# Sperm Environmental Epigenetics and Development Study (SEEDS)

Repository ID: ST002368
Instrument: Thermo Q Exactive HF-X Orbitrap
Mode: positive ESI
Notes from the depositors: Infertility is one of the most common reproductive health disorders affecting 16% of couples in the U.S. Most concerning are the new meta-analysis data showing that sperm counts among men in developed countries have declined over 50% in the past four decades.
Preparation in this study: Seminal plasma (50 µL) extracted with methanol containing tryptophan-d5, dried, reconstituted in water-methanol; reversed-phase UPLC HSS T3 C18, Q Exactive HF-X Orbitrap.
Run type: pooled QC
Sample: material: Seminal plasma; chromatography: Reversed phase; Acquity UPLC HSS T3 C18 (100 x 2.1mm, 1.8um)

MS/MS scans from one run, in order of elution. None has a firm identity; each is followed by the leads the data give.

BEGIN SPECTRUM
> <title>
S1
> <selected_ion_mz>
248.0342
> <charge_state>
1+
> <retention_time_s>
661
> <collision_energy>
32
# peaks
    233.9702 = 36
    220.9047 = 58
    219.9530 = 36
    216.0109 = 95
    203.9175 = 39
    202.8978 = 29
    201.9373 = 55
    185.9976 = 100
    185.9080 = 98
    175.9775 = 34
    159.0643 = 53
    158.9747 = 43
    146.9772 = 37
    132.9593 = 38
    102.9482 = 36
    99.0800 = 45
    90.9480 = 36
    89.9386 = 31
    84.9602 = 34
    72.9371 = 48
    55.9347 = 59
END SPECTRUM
Reads as inorganic or metal-containing ion.

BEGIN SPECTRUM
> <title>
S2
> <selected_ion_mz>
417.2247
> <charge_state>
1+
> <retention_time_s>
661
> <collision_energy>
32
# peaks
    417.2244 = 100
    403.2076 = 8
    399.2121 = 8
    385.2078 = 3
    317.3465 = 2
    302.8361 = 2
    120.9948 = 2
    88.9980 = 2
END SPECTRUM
Composition C22H34NaO6+; not identified further. This scan alone may not settle the call.

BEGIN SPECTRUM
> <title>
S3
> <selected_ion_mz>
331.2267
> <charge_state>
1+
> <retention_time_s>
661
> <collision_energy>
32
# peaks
    313.1792 = 100
    299.2016 = 46 <C20H27O2+>
    295.1712 = 31
    277.1571 = 13
    255.1395 = 13
    237.1284 = 25
    229.1230 = 20 <C15H17O2+>
    219.1187 = 11
    217.1237 = 12
    201.1274 = 14 <C14H17O+>
    199.1106 = 13
    187.1106 = 12
    185.0967 = 10 <C13H13O+>
    183.1160 = 11 <C14H15+>
    173.0970 = 12 <C12H13O+>
    171.1154 = 16
    171.0807 = 29 <C12H11O+>
    159.1174 = 11 <C12H15+>
    159.0806 = 18 <C11H11O+>
    157.1009 = 16 <C12H13+>
    145.1008 = 18 <C11H13+>
    143.0857 = 18 <C11H11+>
    131.0861 = 13 <C10H11+>
    129.0701 = 14 <C10H9+>
    105.0691 = 13 <C8H9+>
    98.9843 = 11
    81.0691 = 18 <C6H9+>
    79.0543 = 12 <C6H7+>
END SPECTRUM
Composition C21H31O3+; not identified further. This scan alone may not settle the call. The spectrum may be mixed.

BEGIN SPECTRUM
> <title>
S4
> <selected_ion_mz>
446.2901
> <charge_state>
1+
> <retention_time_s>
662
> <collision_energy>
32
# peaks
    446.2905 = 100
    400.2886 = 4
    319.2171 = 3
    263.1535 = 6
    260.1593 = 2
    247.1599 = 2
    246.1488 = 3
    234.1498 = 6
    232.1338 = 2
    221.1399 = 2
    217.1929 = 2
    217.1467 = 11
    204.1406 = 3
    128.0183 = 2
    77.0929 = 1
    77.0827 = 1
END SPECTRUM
Composition C26H40NO5+; not identified further. This scan alone may not settle the call.

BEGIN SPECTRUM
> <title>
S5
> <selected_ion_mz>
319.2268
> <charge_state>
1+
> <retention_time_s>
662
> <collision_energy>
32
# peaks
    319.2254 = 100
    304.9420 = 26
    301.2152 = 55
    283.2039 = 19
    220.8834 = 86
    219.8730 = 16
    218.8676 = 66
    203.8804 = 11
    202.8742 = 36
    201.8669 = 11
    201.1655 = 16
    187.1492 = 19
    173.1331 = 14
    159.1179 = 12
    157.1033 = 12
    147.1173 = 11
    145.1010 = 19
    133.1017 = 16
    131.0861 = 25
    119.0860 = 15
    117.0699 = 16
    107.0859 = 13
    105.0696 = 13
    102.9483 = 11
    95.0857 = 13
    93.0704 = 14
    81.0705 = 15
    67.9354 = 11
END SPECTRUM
Composition C20H31O3+; not identified further.

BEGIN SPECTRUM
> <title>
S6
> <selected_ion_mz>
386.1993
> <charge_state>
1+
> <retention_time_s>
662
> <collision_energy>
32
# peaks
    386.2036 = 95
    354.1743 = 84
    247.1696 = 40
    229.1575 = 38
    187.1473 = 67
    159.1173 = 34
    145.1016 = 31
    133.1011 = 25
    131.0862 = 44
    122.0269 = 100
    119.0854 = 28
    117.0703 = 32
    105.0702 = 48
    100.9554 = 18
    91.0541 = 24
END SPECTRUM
Mass differences fit CH4O to 354.1743. Fragments with one fitting formula: 159.1173 C12H15+, 145.1016 C11H13+, 133.1011 C10H13+, 131.0862 C10H11+, 119.0854 C9H11+, 117.0703 C9H9+, 105.0702 C8H9+, 91.0541 C7H7+.

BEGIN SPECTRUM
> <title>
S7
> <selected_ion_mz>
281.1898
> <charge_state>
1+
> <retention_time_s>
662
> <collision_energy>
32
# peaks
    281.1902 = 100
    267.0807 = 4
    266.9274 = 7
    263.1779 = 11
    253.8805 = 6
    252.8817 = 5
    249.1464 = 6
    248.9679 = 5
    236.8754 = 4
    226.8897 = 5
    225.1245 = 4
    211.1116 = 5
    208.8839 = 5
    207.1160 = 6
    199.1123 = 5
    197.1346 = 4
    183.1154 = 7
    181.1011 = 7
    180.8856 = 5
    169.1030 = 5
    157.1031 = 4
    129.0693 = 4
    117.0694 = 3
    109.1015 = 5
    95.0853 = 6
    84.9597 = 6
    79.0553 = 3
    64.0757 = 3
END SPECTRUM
Composition C20H25O+; not identified further. This scan alone may not settle the call. The spectrum may be mixed.

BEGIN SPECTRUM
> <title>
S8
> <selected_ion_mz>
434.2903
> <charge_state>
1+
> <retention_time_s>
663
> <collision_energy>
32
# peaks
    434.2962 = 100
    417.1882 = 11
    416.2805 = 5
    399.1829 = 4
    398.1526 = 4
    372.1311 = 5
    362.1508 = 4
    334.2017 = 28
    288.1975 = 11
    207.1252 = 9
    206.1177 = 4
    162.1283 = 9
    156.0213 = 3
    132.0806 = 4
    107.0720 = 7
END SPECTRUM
Mass differences fit H2O to 416.2805. Fragments with one fitting formula: 162.1283 C11H16N+, 132.0806 C9H10N+.

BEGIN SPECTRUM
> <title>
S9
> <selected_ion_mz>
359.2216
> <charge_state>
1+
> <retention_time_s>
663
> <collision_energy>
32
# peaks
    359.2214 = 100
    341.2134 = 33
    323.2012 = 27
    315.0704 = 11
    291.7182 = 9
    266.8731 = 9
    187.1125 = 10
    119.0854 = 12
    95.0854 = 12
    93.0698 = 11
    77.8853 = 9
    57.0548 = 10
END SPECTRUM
Composition C22H31O4+; not identified further.

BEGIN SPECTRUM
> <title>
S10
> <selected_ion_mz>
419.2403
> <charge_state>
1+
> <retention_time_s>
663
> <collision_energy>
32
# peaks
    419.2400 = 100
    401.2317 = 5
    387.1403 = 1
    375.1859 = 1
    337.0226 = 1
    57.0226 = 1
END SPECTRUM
Tentative composition C22H36NaO6+.

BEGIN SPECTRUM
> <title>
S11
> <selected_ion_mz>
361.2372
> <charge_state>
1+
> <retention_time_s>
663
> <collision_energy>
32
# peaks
    343.2286 = 97
    325.2164 = 100 <C22H29O2+>
    307.2007 = 17
    289.1937 = 14
    234.1828 = 27
    197.1326 = 16 <C15H17+>
    195.1189 = 14
    191.1295 = 14
    185.1311 = 21
    178.1188 = 21
    177.1138 = 31
    171.1158 = 18
    161.0950 = 19
    159.1171 = 15 <C12H15+>
    147.1174 = 14 <C11H15+>
    145.1008 = 26 <C11H13+>
    143.0856 = 14 <C11H11+>
    133.1009 = 22 <C10H13+>
    131.0857 = 31 <C10H11+>
    119.0853 = 35 <C9H11+>
    117.0696 = 19 <C9H9+>
    111.0805 = 15 <C7H11O+ from *C(O)C(C)CC#CC>
    105.0698 = 15 <C8H9+>
    95.0848 = 18 <C7H11+>
    93.0698 = 34 <C7H9+>
    91.0542 = 17 <C7H7+>
    81.0697 = 29 <C6H9+ from *C(C)CC#CC>
    79.0542 = 15 <C6H7+>
END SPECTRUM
Likely Iloprost, CC#CCC(C)C(O)C=CC1C(O)CC2CC(=CCCCC(=O)O)CC21 (C22H32O4, [M+H]+).
Ranked candidates: Iloprost, CC#CCC(C)C(O)C=CC1C(O)CC2CC(=CCCCC(=O)O)CC21 as [M+H]+, p=78% | CCC#CCC(C)C(O)C=CC1C(O)CC(=O)C1CCCCCCC(=O)O as [M+H-H2O]+, p=3% | something else, p=19%

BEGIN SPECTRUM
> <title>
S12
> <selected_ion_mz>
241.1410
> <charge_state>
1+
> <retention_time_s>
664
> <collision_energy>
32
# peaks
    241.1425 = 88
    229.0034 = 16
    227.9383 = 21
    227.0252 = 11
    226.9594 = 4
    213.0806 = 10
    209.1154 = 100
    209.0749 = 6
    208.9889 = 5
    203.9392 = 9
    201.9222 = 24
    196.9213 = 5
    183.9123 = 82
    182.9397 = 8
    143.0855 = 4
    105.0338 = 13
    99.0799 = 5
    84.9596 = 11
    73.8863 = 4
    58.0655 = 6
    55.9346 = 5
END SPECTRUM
Tentative composition C11H22NaO4+. This scan alone may not settle the call.

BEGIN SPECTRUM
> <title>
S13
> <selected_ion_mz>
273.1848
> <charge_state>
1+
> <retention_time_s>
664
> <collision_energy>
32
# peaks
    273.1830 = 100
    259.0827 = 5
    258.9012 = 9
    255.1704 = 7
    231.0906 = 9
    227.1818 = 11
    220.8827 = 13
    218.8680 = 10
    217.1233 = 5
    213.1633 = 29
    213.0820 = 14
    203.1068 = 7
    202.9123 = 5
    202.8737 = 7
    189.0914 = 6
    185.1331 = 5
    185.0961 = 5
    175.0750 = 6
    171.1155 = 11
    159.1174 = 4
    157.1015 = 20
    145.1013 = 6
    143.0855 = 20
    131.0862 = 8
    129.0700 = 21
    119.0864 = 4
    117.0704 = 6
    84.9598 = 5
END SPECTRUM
Candidate ion formulas, none certain: C18H25O2+, score 0.91. If C18H25O2+: assigned ions: 217.1233 C14H17O2+, 213.1633 C16H21+, 203.1068 C13H15O2+, 189.0914 C12H13O2+, 185.1331 C14H17+, 185.0961 C13H13O+, 175.0750 C11H11O2+, 159.1174 C12H15+, 157.1015 C12H13+, 145.1013 C11H13+, 143.0855 C11H11+, 131.0862 C10H11+, 129.0700 C10H9+, 119.0864 C9H11+, 117.0704 C9H9+. Mass differences fit C4H8 to 217.1233, C2H4O2 to 213.1633.

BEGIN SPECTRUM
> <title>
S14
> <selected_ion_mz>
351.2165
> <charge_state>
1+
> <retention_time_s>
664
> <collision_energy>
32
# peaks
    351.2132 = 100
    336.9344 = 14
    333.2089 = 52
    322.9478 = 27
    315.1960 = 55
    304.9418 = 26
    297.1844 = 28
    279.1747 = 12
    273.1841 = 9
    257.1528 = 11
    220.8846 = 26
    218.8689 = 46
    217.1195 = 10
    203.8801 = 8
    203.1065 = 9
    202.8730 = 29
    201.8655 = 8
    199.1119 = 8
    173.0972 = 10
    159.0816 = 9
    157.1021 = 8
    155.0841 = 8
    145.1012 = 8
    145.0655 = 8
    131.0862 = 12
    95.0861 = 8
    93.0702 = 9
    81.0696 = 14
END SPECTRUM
Mass differences fit 2 H2O to 315.1960, 3 H2O to 297.1844. Fragments with one fitting formula: 145.1012 C11H13+, 131.0862 C10H11+, 95.0861 C7H11+, 93.0702 C7H9+, 81.0696 C6H9+.

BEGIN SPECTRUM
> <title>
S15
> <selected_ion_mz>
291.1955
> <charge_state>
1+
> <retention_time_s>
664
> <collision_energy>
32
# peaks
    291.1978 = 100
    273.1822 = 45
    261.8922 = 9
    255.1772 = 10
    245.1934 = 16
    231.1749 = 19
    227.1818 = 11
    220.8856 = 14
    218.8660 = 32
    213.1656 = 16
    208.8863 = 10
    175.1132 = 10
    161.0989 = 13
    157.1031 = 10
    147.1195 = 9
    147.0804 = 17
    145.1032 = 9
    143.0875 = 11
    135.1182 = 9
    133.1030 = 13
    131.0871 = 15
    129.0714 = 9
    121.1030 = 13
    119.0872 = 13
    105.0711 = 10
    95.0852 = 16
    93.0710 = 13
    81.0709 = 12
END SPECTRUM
Mass differences fit C2H4O2 to 231.1749. Fragments with one fitting formula: 95.0852 C7H11+.

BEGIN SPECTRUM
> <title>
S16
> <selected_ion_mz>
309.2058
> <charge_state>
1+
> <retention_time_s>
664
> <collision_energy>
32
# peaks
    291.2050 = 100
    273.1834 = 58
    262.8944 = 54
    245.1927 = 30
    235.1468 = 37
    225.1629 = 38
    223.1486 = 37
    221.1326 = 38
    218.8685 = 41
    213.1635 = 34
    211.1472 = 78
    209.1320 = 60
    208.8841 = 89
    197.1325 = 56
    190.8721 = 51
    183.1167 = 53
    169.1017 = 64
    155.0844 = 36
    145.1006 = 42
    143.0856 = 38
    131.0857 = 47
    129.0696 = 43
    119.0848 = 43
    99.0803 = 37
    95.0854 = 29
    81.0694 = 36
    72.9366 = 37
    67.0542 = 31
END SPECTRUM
Tentative composition C18H29O4+. The spectrum may be mixed.

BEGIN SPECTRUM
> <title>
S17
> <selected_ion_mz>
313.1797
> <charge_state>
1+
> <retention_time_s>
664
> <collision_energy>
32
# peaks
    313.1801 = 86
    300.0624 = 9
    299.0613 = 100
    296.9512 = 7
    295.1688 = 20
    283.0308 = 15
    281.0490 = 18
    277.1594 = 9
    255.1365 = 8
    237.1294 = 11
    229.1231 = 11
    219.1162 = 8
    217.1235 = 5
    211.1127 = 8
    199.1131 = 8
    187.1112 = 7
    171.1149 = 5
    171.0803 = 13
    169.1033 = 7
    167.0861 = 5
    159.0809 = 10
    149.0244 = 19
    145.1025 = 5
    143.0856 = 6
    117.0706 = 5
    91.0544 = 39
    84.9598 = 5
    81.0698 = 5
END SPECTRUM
Fragments with one fitting formula: 167.0861 C13H11+, 143.0856 C11H11+, 91.0544 C7H7+, 81.0698 C6H9+. The spectrum may be mixed.

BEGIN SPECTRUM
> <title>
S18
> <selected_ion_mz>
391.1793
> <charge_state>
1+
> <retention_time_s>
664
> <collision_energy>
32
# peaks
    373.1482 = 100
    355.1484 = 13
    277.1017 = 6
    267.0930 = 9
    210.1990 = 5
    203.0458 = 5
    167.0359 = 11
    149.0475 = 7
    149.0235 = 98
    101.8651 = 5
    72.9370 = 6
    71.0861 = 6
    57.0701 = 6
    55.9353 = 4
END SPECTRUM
Fragments with one fitting formula: 71.0861 C5H11+, 57.0701 C4H9+. The spectrum may be mixed.

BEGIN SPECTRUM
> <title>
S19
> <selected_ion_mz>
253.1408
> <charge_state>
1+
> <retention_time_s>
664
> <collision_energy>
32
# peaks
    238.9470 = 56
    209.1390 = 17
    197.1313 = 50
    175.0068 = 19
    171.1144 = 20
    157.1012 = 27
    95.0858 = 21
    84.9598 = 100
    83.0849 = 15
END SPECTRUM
Reads as inorganic or metal-containing ion. This scan alone may not settle the call. The spectrum may be mixed.
